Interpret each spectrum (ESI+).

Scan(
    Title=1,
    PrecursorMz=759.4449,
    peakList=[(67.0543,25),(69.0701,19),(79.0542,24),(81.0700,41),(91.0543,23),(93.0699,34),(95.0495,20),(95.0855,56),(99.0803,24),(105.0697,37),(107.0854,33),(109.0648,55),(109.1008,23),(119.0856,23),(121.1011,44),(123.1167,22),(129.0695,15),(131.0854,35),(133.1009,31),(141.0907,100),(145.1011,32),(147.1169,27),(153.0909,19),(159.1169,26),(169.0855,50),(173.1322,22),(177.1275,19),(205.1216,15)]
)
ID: By mass alone: 173.1322 C13H17+, 159.1169 C12H15+, 147.1169 C11H15+, 145.1011 C11H13+, 141.0907 C8H13O2+, 133.1009 C10H13+, 131.0854 C10H11+, 129.0695 C10H9+, 123.1167 C9H15+, 121.1011 C9H13+, 119.0856 C9H11+, 109.1008 C8H13+, 109.0648 C7H9O+, 107.0854 C8H11+, 105.0697 C8H9+, 99.0803 C6H11O+, 95.0855 C7H11+, 95.0495 C6H7O+, 93.0699 C7H9+, 91.0543 C7H7+, 81.0700 C6H9+, 79.0542 C6H7+, 69.0701 C5H9+, 67.0543 C5H7+. Ranked ion formulas (unconfirmed): C46H63O9+ (100% of fragment height). Retention time: 6.5 min.

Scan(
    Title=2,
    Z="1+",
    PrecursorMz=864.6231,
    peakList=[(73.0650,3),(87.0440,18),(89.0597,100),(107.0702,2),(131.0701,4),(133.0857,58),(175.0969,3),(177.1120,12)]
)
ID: Tentatively CCCCCCCCCCCCOCCOCCOCCOCCOCCOCCOCCOCCOCCOCCOCCOCCOCCOCCOCCO or a related isomer (C42H86O16, [M+NH4]+). Retention time: 6.6 min.
Fragment ions: 87.0440 C4H7O2+; 89.0597 C4H9O2+; 131.0701 C6H11O3+; 133.0857 C6H13O3+; 177.1120 C8H17O4+
Structure candidates for C42H86O16 [M+NH4]+, most likely first: CCCCCCCCCCCCOCCOCCOCCOCCOCCOCCOCCOCCOCCOCCOCCOCCOCCOCCOCCO: 0.52; something else: 0.48

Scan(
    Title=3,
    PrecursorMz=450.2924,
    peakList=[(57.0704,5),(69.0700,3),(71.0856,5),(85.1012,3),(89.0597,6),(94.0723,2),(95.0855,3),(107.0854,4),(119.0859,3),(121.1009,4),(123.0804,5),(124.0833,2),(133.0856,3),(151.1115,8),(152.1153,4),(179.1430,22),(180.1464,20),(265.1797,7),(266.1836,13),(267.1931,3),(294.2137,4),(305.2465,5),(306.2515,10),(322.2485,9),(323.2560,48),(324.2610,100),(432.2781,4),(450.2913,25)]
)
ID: Ion formula probably C26H41O6+. What was isolated is the M+1 isotope of that ion. Retention time: 6.9 min.

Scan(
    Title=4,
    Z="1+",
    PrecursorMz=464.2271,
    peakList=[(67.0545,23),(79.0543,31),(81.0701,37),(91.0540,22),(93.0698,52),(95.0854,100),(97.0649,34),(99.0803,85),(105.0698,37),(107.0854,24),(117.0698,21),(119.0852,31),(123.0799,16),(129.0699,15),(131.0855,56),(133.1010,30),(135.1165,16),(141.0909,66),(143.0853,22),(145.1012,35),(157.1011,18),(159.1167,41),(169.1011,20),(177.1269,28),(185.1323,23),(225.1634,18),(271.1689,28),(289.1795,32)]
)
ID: Ranked ion formulas (unconfirmed): C24H34NO8+ (100% of fragment height). Top candidate: [M+NH4]+ of C24H30O8. Under C24H34NO8+: fragment formulas: 289.1795 C18H25O3+, 271.1689 C18H23O2+, 225.1634 C17H21+, 185.1323 C14H17+, 177.1269 C12H17O+, 169.1011 C13H13+, 159.1167 C12H15+, 157.1011 C12H13+, 145.1012 C11H13+, 143.0853 C11H11+, 141.0909 C8H13O2+, 135.1165 C10H15+, 133.1010 C10H13+, 131.0855 C10H11+, 129.0699 C10H9+, 123.0799 C8H11O+, 119.0852 C9H11+, 117.0698 C9H9+, 107.0854 C8H11+, 105.0698 C8H9+, 99.0803 C6H11O+, 97.0649 C6H9O+, 95.0854 C7H11+, 93.0698 C7H9+, 91.0540 C7H7+, 81.0701 C6H9+, 79.0543 C6H7+, 67.0545 C5H7+. Retention time: 6.9 min.

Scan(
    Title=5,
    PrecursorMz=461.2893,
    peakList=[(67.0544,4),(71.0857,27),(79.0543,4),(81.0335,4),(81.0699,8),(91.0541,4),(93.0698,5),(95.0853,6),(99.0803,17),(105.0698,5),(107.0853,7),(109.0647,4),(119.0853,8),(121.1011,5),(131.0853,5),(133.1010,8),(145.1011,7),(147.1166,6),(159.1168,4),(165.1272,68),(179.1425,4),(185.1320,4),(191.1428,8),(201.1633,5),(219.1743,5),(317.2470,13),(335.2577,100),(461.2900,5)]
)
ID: Ion formula probably C27H41O6+. Retention time: 7.0 min.
Fragment ions: 71.0857 C5H11+; 81.0699 C6H9+; 93.0698 C7H9+; 95.0853 C7H11+; 99.0803 C6H11O+; 105.0698 C8H9+; 107.0853 C8H11+; 109.0647 C7H9O+; 119.0853 C9H11+; 121.1011 C9H13+; 131.0853 C10H11+; 133.1010 C10H13+; 145.1011 C11H13+; 147.1166 C11H15+; 159.1168 C12H15+; 165.1272 C11H17O+; 179.1425 C12H19O+; 185.1320 C14H17+; 191.1428 C13H19O+; 201.1633 C15H21+; 219.1743 C15H23O+; 317.2470 C21H33O2+; 335.2577 C21H35O3+; 461.2900 C27H41O6+ (precursor)

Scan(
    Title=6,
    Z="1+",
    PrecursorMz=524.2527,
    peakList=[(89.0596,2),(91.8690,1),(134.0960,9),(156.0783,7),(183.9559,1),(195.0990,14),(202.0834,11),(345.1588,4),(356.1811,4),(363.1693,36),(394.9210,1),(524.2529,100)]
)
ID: By mass alone: 134.0960 C9H12N+, 89.0596 C4H9O2+. Retention time: 7.1 min.

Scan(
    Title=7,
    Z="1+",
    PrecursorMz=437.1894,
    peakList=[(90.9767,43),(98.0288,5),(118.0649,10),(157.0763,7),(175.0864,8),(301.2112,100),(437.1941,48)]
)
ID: By mass alone: 157.0763 C10H9N2+, 118.0649 C8H8N+. Retention time: 8.1 min.

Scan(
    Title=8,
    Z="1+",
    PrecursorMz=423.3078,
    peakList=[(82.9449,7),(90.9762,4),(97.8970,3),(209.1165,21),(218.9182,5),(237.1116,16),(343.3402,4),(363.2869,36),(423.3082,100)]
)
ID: Ion formula probably C23H44NaO5+. Retention time: 8.3 min.
Fragment ions: 209.1165 C12H17O3+; 363.2869 C21H40NaO3+; 423.3082 C23H44NaO5+ (precursor)

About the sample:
Source given for the study: environmental samples
Instrument: Q Exactive
Preparation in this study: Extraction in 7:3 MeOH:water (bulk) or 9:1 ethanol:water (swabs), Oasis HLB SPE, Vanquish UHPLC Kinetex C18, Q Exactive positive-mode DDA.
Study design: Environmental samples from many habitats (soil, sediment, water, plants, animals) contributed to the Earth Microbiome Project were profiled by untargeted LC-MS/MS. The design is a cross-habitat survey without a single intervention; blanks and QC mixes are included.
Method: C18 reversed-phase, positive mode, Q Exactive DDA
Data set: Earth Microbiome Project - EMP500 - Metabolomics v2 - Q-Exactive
